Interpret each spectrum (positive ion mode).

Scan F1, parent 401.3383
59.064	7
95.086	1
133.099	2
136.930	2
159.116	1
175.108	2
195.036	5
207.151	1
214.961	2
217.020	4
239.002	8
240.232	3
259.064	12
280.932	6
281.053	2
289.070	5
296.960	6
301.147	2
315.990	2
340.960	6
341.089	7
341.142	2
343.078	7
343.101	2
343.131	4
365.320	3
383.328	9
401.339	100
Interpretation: Mass differences fit H2O to 383.328, 2 H2O to 365.320. By mass alone: 95.086 C7H11+. RT 12.2 min.

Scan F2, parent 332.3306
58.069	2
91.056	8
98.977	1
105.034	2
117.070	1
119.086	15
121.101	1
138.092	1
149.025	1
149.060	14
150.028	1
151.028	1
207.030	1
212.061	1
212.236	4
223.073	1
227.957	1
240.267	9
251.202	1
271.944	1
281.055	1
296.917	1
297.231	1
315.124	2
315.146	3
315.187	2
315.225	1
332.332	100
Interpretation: Tentative composition C23H42N+. The call may need more than this one scan. RT 12.6 min.

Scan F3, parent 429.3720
59.063	1
116.968	2
137.096	1	C9H13O+
149.097	2	C10H13O+
163.112	4	C11H15O+
165.091	21	C10H13O2+
175.113	2
177.091	3	C11H13O2+
191.108	3	C12H15O2+
193.019	1
195.036	9
201.129	1	C14H17O+
205.122	3	C13H17O2+
219.139	2	C14H19O2+
233.153	1	C15H21O2+
235.069	3
268.951	1
289.217	1	C19H29O2+
303.234	1	C20H31O2+
310.995	1
329.010	3
371.054	18
371.162	1
383.330	8	C27H43O+
401.342	2	C27H45O2+
411.366	1	C29H47O+
412.378	1
429.373	100	C29H49O2+ (precursor)
Interpretation: Ion C29H49O2+, likely [M+H]+ of C29H48O2; structure open. Class: Prenol lipids. RT 12.8 min.
Ranked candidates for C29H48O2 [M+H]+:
  0.25 Cc1c(C)c2c(c(C)c1O)CCC(C)(C=CCC(C)CCCC(C)CCCC(C)C)O2
  0.03 C=C(C)C(CCC(C)CCCC(C)C)CCC1(C)CCc2c(C)c(O)c(C)c(C)c2O1
  0.72 not listed

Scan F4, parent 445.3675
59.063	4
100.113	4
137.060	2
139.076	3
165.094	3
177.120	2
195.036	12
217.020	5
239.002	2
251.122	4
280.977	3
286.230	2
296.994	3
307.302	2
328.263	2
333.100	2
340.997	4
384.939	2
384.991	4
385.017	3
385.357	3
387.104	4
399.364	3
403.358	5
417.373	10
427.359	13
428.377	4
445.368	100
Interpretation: Ion formula C29H49O3+; adduct and structure open. RT 13.0 min.

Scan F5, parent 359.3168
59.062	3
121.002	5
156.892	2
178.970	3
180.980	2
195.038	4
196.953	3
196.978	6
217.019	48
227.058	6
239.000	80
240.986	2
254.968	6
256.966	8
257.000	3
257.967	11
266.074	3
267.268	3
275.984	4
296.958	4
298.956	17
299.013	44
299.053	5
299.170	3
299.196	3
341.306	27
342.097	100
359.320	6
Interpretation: Ion formula C21H43O4+; adduct and structure open. RT 13.9 min.

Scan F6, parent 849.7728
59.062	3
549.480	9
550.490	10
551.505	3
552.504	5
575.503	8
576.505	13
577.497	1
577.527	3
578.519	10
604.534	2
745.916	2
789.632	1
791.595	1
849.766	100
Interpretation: Tentative composition C53H102NO6+. The selected precursor is its M+1 isotope peak. RT 14.9 min.

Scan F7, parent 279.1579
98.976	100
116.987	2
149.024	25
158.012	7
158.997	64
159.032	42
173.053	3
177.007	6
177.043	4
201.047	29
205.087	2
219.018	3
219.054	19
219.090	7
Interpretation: Probably not a sample metabolite as such: calcium adduct ion, CaC10H27N2O4+. RT 15.6 min.

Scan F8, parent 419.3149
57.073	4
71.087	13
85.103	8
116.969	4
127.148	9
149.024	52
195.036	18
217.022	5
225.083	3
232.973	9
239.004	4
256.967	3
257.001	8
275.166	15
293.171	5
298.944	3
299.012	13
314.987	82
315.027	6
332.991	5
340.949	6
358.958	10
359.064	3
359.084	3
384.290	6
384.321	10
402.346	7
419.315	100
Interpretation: Tentative composition C26H43O4+. The call may need more than this one scan. RT 15.6 min.

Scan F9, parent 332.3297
58.068	2
91.055	8	C7H7+
105.035	2
117.070	1	C9H9+
119.086	12	C9H11+
149.060	15
151.027	1
207.032	1
211.995	1
212.238	3	C14H30N+
223.065	1
227.953	3
240.269	10	C16H34N+
241.185	1
245.972	1
271.939	4
271.980	1
288.014	1
297.177	1
315.123	2
315.153	2
315.200	1
332.331	100	C23H42N+ (precursor)
Interpretation: Tentative composition C23H42N+. RT 16.0 min.

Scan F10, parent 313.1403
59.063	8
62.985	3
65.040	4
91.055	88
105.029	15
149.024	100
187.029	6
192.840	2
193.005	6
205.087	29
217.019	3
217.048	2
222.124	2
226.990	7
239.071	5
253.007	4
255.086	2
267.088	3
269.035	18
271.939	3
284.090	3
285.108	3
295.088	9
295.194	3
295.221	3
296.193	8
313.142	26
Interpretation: By mass alone: 91.055 C7H7+. Commonly read as 91.055 (benzyl or tropylium), though other structures fit. Tentative formulas, best first: C14H21N2O6+ (49% of fragment height). RT 16.0 min.

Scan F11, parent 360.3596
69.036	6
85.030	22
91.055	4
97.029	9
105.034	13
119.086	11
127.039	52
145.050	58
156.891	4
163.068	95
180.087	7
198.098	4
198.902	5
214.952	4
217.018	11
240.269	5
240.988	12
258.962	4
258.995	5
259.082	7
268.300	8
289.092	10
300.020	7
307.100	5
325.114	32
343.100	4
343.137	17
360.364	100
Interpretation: By mass alone: 119.086 C9H11+, 97.029 C5H5O2+. RT 16.4 min.

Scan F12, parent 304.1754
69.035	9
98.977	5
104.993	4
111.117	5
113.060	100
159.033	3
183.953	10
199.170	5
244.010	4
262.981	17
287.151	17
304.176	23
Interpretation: Tentative formulas, best first: C14H26NO6+ (42% of fragment height). If C14H26NO6+: main product ions: 287.151 C14H23O6+, 199.170 C12H23O2+, 113.060 C6H9O2+, 111.117 C8H15+. RT 16.6 min.

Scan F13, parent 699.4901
429.241	1
522.144	1
579.537	24	C35H72NaO4+
595.177	5
601.517	29	C37H70NaO4+
639.158	13
639.269	1
657.172	4
699.494	100	C37H73NaO8P+ (precursor)
Interpretation: Ion C37H73NaO8P+, likely [M+Na]+ of C37H73O8P; structure open. Class: Glycerophospholipids. RT 16.7 min.

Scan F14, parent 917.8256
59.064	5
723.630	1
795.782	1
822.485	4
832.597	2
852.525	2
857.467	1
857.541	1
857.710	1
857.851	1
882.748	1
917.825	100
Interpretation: Tentative composition C57H109N2O6+. This ion alone may not settle the call. RT 17.5 min.

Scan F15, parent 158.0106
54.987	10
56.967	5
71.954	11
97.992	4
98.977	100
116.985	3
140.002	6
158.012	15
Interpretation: Reads as inorganic or metal-containing ion. RT 18.0 min.

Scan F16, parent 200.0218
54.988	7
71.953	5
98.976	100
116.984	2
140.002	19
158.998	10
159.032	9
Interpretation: Probably not a sample metabolite as such: calcium adduct ion, CaC6H10NO4+. RT 18.0 min.

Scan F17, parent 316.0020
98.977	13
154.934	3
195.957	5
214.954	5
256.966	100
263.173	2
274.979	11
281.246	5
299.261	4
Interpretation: Reads as inorganic or metal-containing ion. RT 18.1 min.

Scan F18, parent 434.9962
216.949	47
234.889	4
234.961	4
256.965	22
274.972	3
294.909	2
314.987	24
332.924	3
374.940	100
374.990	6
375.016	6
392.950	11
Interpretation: Reads as inorganic or metal-containing ion. RT 18.2 min.

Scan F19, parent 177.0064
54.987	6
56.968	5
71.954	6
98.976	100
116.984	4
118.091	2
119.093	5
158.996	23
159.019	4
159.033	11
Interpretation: Reads as metal adduct ion. RT 18.2 min.

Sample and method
Species: Homo sapiens
Sample metadata: material: blood plasma; method: QTOF positive mode; time: about 3 weeks, before tenth ECT; treatment: electroconvulsive therapy; clinical group: treatment-resistant depression
Title: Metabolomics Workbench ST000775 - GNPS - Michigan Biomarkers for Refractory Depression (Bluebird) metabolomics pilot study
